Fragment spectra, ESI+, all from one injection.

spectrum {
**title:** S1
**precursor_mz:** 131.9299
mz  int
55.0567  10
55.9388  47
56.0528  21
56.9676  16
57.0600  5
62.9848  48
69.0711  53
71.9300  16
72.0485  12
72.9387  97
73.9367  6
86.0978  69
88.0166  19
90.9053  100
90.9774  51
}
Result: Likely inorganic or metal-containing ion. RT 455 s.

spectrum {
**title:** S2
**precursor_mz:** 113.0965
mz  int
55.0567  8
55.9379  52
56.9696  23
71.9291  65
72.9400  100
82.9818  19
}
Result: Likely inorganic or metal-containing ion. RT 456 s.

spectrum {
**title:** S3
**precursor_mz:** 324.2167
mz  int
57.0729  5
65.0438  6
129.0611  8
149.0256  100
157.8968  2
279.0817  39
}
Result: Ion formula C18H30NO4+; adduct and structure open. RT 449 s.

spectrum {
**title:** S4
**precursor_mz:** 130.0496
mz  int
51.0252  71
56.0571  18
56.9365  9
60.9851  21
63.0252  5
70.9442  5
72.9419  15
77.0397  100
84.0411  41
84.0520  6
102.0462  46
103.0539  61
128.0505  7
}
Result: Ion formula C5H8NO3+; adduct and structure open. Some main peaks are unassigned, so the spectrum may be mixed. RT 451 s.

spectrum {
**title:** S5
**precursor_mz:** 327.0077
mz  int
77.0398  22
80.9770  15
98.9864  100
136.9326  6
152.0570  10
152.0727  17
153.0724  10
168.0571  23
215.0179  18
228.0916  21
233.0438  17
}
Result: Tentative composition C9H19Cl3O4P+. A better scan would help confirm this. Some main peaks are unassigned, so the spectrum may be mixed. RT 451 s.

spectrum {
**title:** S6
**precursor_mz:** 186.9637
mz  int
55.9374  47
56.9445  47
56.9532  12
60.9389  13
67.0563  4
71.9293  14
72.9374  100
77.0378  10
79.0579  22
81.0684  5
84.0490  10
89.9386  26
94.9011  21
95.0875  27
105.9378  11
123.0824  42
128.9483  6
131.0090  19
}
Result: Likely inorganic or metal-containing ion. RT 440 s.

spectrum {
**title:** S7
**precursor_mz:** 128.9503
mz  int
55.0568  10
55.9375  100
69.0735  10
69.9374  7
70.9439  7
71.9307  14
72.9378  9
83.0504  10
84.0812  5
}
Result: Likely inorganic or metal-containing ion. RT 450 s.

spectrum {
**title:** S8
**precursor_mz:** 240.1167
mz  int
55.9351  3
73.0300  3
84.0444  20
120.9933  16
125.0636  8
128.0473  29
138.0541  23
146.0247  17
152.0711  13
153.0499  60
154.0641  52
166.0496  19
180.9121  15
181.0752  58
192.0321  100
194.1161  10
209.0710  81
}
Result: By mass alone: 84.0444 C4H6NO+. Commonly read as 84.0444 (glutamate or glutamine fragment), though other structures fit. No confident formula. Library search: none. RT 439 s.

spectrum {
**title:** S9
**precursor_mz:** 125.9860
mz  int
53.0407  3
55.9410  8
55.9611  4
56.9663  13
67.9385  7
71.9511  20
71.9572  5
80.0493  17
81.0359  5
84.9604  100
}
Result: Likely inorganic or metal-containing ion. RT 447 s.

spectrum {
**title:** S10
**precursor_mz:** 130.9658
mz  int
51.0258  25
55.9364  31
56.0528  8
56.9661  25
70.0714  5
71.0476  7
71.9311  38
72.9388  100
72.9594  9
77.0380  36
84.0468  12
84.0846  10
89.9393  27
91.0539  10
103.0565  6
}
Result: Likely inorganic or metal-containing ion. RT 453 s.

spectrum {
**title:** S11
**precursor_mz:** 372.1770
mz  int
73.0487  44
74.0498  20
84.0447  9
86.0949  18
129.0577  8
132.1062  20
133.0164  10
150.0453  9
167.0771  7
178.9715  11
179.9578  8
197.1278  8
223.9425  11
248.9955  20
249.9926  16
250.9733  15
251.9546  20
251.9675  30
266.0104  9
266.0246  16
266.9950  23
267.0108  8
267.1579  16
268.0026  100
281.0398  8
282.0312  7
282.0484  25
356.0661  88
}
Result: Ion formula C16H26N3O7+; adduct and structure open. A better scan would help confirm this. Some main peaks are unassigned, so the spectrum may be mixed. RT 455 s.

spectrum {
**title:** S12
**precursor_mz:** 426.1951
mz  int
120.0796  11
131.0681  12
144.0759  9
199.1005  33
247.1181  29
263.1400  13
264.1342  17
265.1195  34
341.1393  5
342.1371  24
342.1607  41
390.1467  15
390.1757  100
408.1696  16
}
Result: Ion formula C20H29N2O8+; adduct and structure open. What was isolated is the M+1 isotope of that ion. RT 447 s.

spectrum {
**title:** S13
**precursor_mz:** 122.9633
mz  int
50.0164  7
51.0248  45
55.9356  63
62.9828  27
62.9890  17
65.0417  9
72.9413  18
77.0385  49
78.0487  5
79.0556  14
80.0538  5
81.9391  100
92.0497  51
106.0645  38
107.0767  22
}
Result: Likely inorganic or metal-containing ion. RT 439 s.

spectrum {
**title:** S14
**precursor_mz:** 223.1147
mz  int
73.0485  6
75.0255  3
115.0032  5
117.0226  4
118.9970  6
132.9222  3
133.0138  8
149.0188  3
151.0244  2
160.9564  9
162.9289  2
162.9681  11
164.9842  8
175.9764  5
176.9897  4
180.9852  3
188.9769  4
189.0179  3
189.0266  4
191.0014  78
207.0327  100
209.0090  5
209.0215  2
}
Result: Likely siloxane background ion. RT 457 s.

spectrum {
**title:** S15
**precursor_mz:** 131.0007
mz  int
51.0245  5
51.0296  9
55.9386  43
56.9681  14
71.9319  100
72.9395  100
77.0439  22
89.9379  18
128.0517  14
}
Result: Likely inorganic or metal-containing ion. RT 440 s.

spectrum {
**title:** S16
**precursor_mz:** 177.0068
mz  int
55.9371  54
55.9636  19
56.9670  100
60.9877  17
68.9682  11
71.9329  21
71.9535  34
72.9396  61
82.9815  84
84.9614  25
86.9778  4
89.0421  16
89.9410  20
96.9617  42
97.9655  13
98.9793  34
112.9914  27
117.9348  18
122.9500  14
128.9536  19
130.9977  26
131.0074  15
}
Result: Likely inorganic or metal-containing ion. RT 446 s.

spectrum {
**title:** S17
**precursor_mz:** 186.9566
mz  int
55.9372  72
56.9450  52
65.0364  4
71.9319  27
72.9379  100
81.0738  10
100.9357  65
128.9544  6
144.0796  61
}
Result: Likely inorganic or metal-containing ion. RT 455 s.

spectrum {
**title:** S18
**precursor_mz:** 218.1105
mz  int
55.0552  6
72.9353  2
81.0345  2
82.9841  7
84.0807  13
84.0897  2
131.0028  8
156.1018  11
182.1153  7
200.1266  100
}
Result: No confident formula. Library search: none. RT 452 s.

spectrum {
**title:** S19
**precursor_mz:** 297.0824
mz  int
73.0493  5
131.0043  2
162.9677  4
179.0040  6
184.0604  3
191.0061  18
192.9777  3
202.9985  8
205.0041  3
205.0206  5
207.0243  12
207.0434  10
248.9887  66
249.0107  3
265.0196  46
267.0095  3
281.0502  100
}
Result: Likely siloxane background ion. RT 454 s.

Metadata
Source given for the study: vinegar
Instrument: Agilent 5977B,  TripleTOF5600
Material: commercial vinegar
Data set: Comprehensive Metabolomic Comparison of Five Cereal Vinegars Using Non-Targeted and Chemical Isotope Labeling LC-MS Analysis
